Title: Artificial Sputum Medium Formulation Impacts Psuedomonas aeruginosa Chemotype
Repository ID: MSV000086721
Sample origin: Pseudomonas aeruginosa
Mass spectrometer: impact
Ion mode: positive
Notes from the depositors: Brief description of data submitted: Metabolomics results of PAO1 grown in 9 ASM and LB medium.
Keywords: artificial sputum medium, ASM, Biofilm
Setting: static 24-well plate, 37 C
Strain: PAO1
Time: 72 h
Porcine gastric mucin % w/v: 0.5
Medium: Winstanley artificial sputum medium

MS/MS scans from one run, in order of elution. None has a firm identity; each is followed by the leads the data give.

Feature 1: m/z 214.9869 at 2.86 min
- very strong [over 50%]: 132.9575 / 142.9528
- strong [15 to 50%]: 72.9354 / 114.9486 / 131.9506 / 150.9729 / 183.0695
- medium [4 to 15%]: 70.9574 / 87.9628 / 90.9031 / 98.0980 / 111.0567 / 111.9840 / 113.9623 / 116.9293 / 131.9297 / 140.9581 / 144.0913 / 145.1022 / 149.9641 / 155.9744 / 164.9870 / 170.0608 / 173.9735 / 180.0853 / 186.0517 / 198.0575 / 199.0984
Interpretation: Likely inorganic or metal-containing ion. Confidence 0.80.

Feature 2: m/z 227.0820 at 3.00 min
- very strong [over 50%]: 227.0810 [C13H11N2O2+ precursor]
- strong [15 to 50%]: 184.0630 [C11H8N2O+•] / 199.0879 / 212.0589 [C12H8N2O2+•]
- medium [4 to 15%]: 145.0088 / 168.0628 / 169.0935 / 185.0662 / 197.0667
- weak [up to 4%]: 70.0625 / 98.9762 / 105.0094 / 108.0559 / 112.0059 / 121.0089 / 127.0522 / 132.0822 / 136.0780 / 155.0612 [C10H7N2+ loss of C3H4O2] / 156.0657 / 166.9259 / 180.0685 / 186.0688 / 203.0346 / 207.0589 / 210.9917 / 213.0709 / 217.1392
Interpretation: C13H11N2O2+; most likely C13H10N2O2 as [M+H]+. No structure assigned. This scan alone may not settle the call. Confidence 0.73.
Possible structures for C13H10N2O2 [M+H]+ (probability): 6% C[n+]1c2cc(O)ccc2nc2c([O-])cccc21 (in silico); 4% 6-Methoxyphenazin-1-ol, COc1cccc2nc3c(O)cccc3nc12; 90% something else

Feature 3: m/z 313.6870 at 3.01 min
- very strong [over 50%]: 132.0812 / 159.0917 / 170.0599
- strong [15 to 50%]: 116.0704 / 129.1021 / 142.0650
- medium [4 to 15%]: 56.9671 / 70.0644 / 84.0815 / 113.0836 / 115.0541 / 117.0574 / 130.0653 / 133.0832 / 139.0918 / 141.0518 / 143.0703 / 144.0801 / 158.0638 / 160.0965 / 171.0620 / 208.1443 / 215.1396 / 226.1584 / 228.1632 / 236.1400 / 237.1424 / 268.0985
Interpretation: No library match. No confident formula. Fragments with one fitting formula: 70.0644 C4H8N+.

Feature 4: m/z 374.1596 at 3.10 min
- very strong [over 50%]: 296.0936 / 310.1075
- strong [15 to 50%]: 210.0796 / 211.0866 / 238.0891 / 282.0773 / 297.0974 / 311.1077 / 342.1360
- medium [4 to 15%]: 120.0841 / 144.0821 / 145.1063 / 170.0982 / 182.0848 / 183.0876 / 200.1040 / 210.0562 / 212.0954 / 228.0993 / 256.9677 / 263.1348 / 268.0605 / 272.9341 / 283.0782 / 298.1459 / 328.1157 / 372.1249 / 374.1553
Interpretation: Tentative composition C20H24NO6+. This scan alone may not settle the call.

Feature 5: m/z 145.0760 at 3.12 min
- very strong [over 50%]: 128.0485 [C9H6N+ loss of NH3] / 145.0757 [C9H9N2+ precursor]
- strong [15 to 50%]: 77.0380 [C6H5+ loss of C3H4N2]
- medium [4 to 15%]: 60.9861 / 62.9821 / 78.0322 / 91.0564 / 101.0389 [C8H5+ loss of CH4N2] / 104.0477 / 117.0563 / 118.0636 / 129.0481
- weak [up to 4%]: 81.9578 / 92.0581 / 102.0065 / 119.0704 / 127.0451 / 127.8291
Interpretation: C9H9N2+; most likely C9H8N2 as [M+H]+. No structure assigned. This scan alone may not settle the call. Confidence 0.88.
Possible structures for C9H8N2 [M+H]+ (probability): 29% 2-aminoquinoline, Nc1ccc2ccccc2n1; 5% 3-Aminoquinoline, Nc1cnc2ccccc2c1; 5% 4-Aminoquinoline, Nc1ccnc2ccccc12; 61% something else

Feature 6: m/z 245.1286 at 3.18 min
- very strong [over 50%]: 120.0804 [C8H10N+ loss of C6H7NO2] / 154.0732 [C7H10N2O2+•]
- strong [15 to 50%]: 70.0651 [C4H8N+ loss of C10H9NO2] / 98.0595 [C5H8NO+ loss of C9H9NO] / 145.0076 / 153.0626
- medium [4 to 15%]: 82.9983 / 91.0534 [C7H7+ loss of C7H10N2O2] / 101.0080 / 102.9689 / 103.0041 / 103.0539 [C8H7+ loss of C6H10N2O2] / 120.0446 [C7H6NO+ loss of C7H11NO] / 121.0827 / 143.0201 / 152.0018 / 159.0682 / 159.0893 / 172.0640 / 174.0981 / 180.9064 / 184.0828 / 186.0066 / 199.1226 [C13H15N2+ loss of CH2O2] / 201.1035 / 210.0893 / 217.0162 / 217.1361
Interpretation: [M+H]+ of C14H16N2O2; a weak lead is cyclo(L-Phe-D-Pro), O=C1NC(Cc2ccccc2)C(=O)N2CCCC12 or something close to it. Class: Carboxylic acids and derivatives. Confidence 0.58.
Possible structures (probability): 58% cyclo(L-Phe-D-Pro), O=C1NC(Cc2ccccc2)C(=O)N2CCCC12 as [M+H]+; 4% Prolylyphenylalanine, O=C(O)C(Cc1ccccc1)NC(=O)C1CCCN1 as [M+H-H2O]+; 38% something else

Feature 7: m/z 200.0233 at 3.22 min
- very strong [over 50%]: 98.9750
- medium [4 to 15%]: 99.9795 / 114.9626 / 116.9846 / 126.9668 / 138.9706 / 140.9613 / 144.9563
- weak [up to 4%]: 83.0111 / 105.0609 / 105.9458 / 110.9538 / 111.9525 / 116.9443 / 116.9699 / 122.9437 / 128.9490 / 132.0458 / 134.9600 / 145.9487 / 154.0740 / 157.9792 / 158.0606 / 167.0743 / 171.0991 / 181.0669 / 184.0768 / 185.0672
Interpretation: Likely inorganic or metal-containing ion. Confidence 0.80.

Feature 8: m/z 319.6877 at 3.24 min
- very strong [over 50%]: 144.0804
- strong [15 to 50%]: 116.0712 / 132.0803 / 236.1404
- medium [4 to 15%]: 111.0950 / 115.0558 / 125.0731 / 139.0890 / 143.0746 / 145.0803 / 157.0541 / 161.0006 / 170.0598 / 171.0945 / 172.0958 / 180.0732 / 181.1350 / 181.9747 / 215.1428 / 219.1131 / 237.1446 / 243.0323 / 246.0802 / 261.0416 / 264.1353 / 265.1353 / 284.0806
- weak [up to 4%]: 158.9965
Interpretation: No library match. No confident formula. Fragments with one fitting formula: 116.0712 C5H10NO2+.

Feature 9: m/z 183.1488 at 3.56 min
- very strong [over 50%]: 72.0807 [C4H10N+ loss of C6H9NO]
- medium [4 to 15%]: 58.9905 / 73.0831 / 81.0700 [C6H9+ loss of C4H10N2O] / 85.0666 / 97.0465 / 99.9293 / 100.9707 / 101.0057 / 101.9507 / 102.9949 / 111.0069 / 113.9690 / 115.0576 / 122.9532 / 125.0798 / 139.0078 / 145.0070 / 145.0818 / 150.0210 / 151.0526 / 152.0195 / 159.0898 / 169.9705
Interpretation: Tentative composition C10H19N2O+. Confidence 0.76.

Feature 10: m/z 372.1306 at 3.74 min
- very strong [over 50%]: 209.0709 [C13H9N2O+ loss of C7H8F3N] / 210.0765 / 211.0871 [C13H11N2O+ loss of C7H6F3N]
- strong [15 to 50%]: 372.1330 [C20H17F3N3O+ precursor]
- medium [4 to 15%]: 70.0295 [C3H4NO+] / 86.0956 [C5H12N+] / 96.0678 / 132.9904 [C5F3O+] / 151.0953 / 159.0679 / 181.0771 [C9H10FN2O+ loss of C11H7F2N] / 182.0855 / 192.0196 / 196.0944 / 211.0615 / 212.0917 / 229.9208 / 254.1216 / 259.0848 / 269.1405 / 274.1210 / 275.1986 / 282.0121 / 284.1870 / 311.1464 / 312.1387 / 334.1213 / 353.2478
Interpretation: Tentatively O=C(Nc1cccc(C(F)(F)F)c1)c1ccccc1NCc1ccncc1 (C20H16F3N3O, [M+H]+). This scan alone may not settle the call. Confidence 0.65.
Possible structures for C20H16F3N3O [M+H]+ (probability): 65% O=C(Nc1cccc(C(F)(F)F)c1)c1ccccc1NCc1ccncc1; 35% something else

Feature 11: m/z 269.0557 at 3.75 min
- very strong [over 50%]: 179.0604 [C12H7N2+ loss of C2H2O4] / 251.0449
- medium [4 to 15%]: 180.0644 / 207.0568 / 211.0524 / 223.0510 [C13H7N2O2+ loss of CH2O2] / 252.0493
- weak [up to 4%]: 152.0487 / 155.0593 / 194.0485 / 224.0613
Interpretation: Likely Phenazine-1,6-dicarboxylic acid, O=C(O)c1cccc2nc3c(C(=O)O)cccc3nc12 (C14H8N2O4, [M+H]+). Class: Diazanaphthalenes. Confidence 0.79.
Possible structures for C14H8N2O4 [M+H]+ (probability): 79% Phenazine-1,6-dicarboxylic acid, O=C(O)c1cccc2nc3c(C(=O)O)cccc3nc12; 21% something else

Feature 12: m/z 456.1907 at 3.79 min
- very strong [over 50%]: 310.1064 [C18H16NO4+ loss of C6H11FN2O] / 410.1490 [C22H21FN3O4+ loss of C2H6O]
- strong [15 to 50%]: 238.0850 / 311.1059 [C22H15O2+ loss of C2H12FN3O3] / 366.1604 / 411.1534 / 422.2189
- medium [4 to 15%]: 131.0674 / 136.0748 [C8H10NO+] / 198.0894 / 210.0756 [C10H12NO4+] / 211.0855 / 221.0740 / 221.0937 [C8H14FN2O4+] / 224.0954 / 226.0897 [C14H11FN2+•] / 239.0903 / 282.0773 / 282.9457 / 306.0096 / 324.1316 / 342.1592 [C22H20N3O+ loss of C2H7FO4] / 382.1172 / 382.1556 / 408.2050 / 412.1539 / 414.2560 / 454.2455
Interpretation: Tentative composition C24H27FN3O5+. This scan alone may not settle the call. Confidence 0.66.

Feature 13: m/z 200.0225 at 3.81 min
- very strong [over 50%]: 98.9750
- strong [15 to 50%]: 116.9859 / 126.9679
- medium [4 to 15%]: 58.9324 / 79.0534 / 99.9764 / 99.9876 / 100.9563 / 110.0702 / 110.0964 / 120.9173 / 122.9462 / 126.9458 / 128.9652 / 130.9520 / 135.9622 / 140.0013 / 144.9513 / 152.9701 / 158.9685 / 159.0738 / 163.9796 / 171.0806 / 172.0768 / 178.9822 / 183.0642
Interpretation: Likely inorganic or metal-containing ion. Confidence 0.65.

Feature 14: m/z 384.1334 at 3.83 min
- very strong [over 50%]: 211.0860 [C13H11N2O+ loss of C10H7NO2] / 223.0860 [C14H11N2O+ loss of C9H7NO2]
- strong [15 to 50%]: 224.0902 / 366.1237 [C23H16N3O2+ loss of H2O]
- medium [4 to 15%]: 212.0889 / 367.1277 / 384.1337 [C23H18N3O3+ precursor]
- weak [up to 4%]: 174.0553 / 351.1004
Interpretation: Tentative composition C23H18N3O3+. This scan alone may not settle the call. Confidence 0.70.

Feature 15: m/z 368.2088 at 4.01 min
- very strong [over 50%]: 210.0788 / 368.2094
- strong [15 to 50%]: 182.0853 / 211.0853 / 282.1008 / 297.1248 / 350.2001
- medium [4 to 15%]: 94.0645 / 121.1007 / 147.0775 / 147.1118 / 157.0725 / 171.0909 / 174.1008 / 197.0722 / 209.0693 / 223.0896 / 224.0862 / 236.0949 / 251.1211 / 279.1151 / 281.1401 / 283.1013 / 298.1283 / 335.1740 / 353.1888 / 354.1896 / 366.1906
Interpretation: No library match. No confident formula. Fragments with one fitting formula: 171.0909 C11H11N2+, 121.1007 C9H13+, 94.0645 C6H8N+.

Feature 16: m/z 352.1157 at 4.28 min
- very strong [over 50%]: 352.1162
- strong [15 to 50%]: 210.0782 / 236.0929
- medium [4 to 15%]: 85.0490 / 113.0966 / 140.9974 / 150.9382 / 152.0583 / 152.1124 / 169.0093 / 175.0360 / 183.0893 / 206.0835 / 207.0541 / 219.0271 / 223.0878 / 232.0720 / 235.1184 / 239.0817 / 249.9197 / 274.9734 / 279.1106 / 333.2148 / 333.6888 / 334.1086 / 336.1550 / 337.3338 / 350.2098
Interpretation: Tentative composition C18H19NNaO5+. This scan alone may not settle the call.

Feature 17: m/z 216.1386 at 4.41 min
- very strong [over 50%]: 159.0684 [C10H9NO+•] / 216.1386 [C14H18NO+ precursor]
- medium [4 to 15%]: 130.0647 [C9H8N+ loss of C5H10O] / 160.0733 / 172.0752 [C11H10NO+ loss of C3H8]
- weak [up to 4%]: 142.9552 / 158.0606 / 173.0822
Interpretation: Tentatively Pseudane V, CCCCCc1cc(=O)c2ccccc2[nH]1 (C14H17NO, [M+H]+). Class: Quinolines and derivatives. Confidence 0.55.
Possible structures for C14H17NO [M+H]+ (probability): 55% Pseudane V, CCCCCc1cc(=O)c2ccccc2[nH]1; 10% 2-isopentylquinoline-4-one, CC(C)CCc1cc(=O)c2ccccc2[nH]1; 35% something else

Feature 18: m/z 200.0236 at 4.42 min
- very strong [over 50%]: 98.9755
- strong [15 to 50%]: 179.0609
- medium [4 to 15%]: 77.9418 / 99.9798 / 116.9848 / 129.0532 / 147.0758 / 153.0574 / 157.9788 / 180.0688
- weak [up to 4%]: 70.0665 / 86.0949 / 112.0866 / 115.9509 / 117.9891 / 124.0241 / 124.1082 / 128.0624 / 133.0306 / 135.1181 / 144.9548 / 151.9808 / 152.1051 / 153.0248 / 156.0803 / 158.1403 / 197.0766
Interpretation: Likely inorganic or metal-containing ion. Confidence 0.80.

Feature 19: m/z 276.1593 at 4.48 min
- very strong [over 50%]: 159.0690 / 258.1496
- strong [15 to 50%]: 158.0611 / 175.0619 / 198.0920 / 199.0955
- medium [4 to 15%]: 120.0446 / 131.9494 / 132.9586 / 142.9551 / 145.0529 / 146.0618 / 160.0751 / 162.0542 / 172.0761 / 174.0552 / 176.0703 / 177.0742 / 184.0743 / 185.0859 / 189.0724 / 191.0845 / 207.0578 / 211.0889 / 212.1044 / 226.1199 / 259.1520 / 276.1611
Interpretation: C16H22NO3+; most likely C16H21NO3 as [M+H]+. No structure assigned.
